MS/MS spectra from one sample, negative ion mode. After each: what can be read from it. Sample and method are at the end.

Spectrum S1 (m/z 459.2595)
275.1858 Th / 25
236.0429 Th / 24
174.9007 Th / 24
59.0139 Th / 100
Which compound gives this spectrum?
Tentative composition C23H39O9-. Confidence 0.76. The spectrum may be mixed. Elutes at 212 s. Energy setting: 30.
Peak assignments: 59.0139 = C2H3O2- | 275.1858 = C14H27O5- loss of C9H12O4

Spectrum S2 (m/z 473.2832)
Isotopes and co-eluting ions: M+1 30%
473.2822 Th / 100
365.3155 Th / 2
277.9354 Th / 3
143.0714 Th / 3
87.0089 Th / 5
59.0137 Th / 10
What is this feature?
No confident formula. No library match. Elutes at 212 s. Energy setting: 30.

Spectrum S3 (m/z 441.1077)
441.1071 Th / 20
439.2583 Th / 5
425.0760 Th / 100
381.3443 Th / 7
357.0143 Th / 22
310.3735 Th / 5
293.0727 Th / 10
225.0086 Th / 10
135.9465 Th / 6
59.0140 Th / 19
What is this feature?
Tentative composition C20H18ClN6O4-. This scan alone may not settle the call. Confidence 0.70. The spectrum may be mixed. Elutes at 213 s. Energy setting: 30.
Chance of each structure for C20H18N6O4 [M+Cl]-: CC(=O)OCCN(CCC#N)c1ccc(N=Nc2ccc([N+](=O)[O-])cc2C#N)cc1 29% | not listed 71%
Peak assignments: 59.0140 = C2H3O2- | 293.0727 = C17H12ClN3-• | 425.0760 = C19H14ClN6O4- loss of CH4 | 441.1071 = precursor

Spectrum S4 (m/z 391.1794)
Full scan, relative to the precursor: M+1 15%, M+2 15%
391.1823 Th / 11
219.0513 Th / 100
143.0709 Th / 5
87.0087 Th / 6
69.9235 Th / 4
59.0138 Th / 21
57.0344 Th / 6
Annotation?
Formula candidates: C18H31O7S-, score 0.30. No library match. Elutes at 213 s. Energy setting: 30.

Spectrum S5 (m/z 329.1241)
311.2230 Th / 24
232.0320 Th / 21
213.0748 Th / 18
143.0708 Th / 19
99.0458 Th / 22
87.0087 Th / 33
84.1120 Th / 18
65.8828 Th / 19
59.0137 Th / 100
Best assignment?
Tentative composition C15H21O8-. This scan alone may not settle the call. Confidence 0.88. The spectrum may be mixed. Elutes at 213 s. Energy setting: 30.
Peak assignments: 59.0137 = C2H3O2- | 87.0087 = C3H3O3- | 99.0458 = C5H7O2- | 143.0708 = C7H11O3- loss of C8H10O5

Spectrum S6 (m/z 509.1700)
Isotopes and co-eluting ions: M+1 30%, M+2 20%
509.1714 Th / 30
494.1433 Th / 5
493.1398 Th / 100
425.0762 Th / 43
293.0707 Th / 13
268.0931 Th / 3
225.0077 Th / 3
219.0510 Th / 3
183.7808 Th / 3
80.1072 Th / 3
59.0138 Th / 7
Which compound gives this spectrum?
Formula candidates: C22H29N4O8S-, score 0.11. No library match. Elutes at 212 s. Energy setting: 30.

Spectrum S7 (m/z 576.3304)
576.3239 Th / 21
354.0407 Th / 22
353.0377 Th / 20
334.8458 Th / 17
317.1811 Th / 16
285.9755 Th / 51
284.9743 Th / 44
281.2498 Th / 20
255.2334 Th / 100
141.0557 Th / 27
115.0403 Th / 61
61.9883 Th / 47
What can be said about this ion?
No confident formula. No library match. The spectrum may be mixed. Elutes at 213 s. Energy setting: 30.

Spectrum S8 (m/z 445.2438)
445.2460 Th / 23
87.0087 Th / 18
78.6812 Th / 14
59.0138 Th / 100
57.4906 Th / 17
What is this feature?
Tentative composition C22H37O9-. Confidence 0.75. The spectrum may be mixed. Elutes at 211 s. Energy setting: 30.
Peak assignments: 59.0138 = C2H3O2- | 87.0087 = C3H3O3- | 445.2460 = precursor

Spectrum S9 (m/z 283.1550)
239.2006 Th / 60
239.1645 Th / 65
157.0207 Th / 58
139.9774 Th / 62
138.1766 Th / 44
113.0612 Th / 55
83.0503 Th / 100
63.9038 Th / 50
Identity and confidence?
Tentative composition C15H23O5-. The spectrum may be mixed. Elutes at 213 s. Energy setting: 30.

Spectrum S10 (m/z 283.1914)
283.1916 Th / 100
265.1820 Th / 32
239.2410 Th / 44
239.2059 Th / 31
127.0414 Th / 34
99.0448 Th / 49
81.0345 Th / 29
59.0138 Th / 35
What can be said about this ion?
Ion formula C16H27O4-; adduct and structure open. The spectrum may be mixed. Elutes at 212 s. Energy setting: 30.

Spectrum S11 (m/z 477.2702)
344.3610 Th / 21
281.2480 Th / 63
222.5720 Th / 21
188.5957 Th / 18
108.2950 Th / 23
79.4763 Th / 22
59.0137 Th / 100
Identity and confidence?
Tentative composition C23H41O10-. This ion alone may not settle the call. Confidence 0.72. The spectrum may be mixed. Elutes at 213 s. Energy setting: 30.
Peak assignments: 59.0137 = C2H3O2- | 281.2480 = C18H33O2- loss of C5H8O8

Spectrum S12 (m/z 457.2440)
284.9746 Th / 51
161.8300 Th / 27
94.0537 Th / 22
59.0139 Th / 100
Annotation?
Tentative composition C23H37O9-. This ion alone may not settle the call. Confidence 0.67. The spectrum may be mixed. Elutes at 212 s. Energy setting: 30.
Peak assignments: 59.0139 = C2H3O2-

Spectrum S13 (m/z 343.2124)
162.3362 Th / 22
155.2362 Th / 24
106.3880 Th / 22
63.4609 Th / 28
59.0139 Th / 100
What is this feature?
Ion formula C18H31O6-; adduct and structure open. This scan alone may not settle the call. Confidence 0.90. The spectrum may be mixed. Elutes at 213 s. Energy setting: 30.
Peak assignments: 59.0139 = C2H3O2-

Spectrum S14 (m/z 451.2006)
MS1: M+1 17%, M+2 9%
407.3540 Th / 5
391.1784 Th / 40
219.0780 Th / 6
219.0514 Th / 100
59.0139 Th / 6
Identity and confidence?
Formula candidates: C20H35O9S-, score 0.11. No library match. Elutes at 212 s. Energy setting: 30.

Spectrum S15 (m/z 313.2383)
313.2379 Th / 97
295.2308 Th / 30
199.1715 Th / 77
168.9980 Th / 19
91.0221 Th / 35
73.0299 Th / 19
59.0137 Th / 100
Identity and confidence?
Ion formula C18H33O4-; adduct and structure open. This scan alone may not settle the call. The spectrum may be mixed. Elutes at 212 s. Energy setting: 30.

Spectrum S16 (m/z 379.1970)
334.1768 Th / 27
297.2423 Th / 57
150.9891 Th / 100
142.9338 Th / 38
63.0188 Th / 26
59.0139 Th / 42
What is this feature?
Tentative composition C17H31O9-. This ion alone may not settle the call. Some main peaks are unassigned, so the spectrum may be mixed. The spectrum may be mixed. Elutes at 212 s. Energy setting: 30.

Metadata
Organism: Caenorhabditis elegans
Mass spectrometer: Thermo Orbitrap ID-X Tribrid
Genotype: osm-8(dr170) mutant
Medium: NGM plates with OP50, 51 mM NaCl
Method: negative mode lipidomics, C18
Material: whole worms (day 1 adults)
Time: day 1 adult
Sample metadata: sample source: C.Elegans tissue
Project: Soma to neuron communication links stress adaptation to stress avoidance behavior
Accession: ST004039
